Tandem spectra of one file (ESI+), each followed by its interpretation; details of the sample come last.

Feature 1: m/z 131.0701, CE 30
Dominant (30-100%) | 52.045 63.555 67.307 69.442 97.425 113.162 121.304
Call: Ion formula probably C6H11O3+. This ion alone may not settle the call. Some main peaks are unassigned, so the spectrum may be mixed. The spectrum may be mixed. Eluted at 1192 s.

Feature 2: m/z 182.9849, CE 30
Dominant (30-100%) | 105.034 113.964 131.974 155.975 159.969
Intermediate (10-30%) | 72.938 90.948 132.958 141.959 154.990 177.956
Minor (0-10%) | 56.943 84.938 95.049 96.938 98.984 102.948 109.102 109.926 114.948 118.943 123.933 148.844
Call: Reads as inorganic or metal-containing ion. Eluted at 1193 s.

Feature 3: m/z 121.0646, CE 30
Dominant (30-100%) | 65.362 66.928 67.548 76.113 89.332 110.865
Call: Ion formula C8H9O+; adduct and structure open. Possibly formed in the source. Some main peaks are unassigned, so the spectrum may be mixed. The spectrum may be mixed. Eluted at 1194 s.

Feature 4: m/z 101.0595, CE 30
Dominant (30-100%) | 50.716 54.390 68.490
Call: Ion formula probably C5H9O2+. This ion alone may not settle the call. Some main peaks are unassigned, so the spectrum may be mixed. The spectrum may be mixed. Eluted at 1194 s.

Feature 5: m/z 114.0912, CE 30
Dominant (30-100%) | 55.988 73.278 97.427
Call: Ion formula probably C6H12NO+. This scan alone may not settle the call. Some main peaks are unassigned, so the spectrum may be mixed. Eluted at 1197 s.

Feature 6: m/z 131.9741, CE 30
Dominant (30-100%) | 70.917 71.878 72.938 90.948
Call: Reads as inorganic or metal-containing ion. The spectrum may be mixed. Eluted at 1198 s.

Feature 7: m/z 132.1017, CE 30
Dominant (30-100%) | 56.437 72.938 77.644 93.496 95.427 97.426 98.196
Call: Ion formula probably C6H14NO2+. This scan alone may not settle the call. Some main peaks are unassigned, so the spectrum may be mixed. Eluted at 1200 s.

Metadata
Instrument: Thermo Scientific Q Exactive Plus
Accession: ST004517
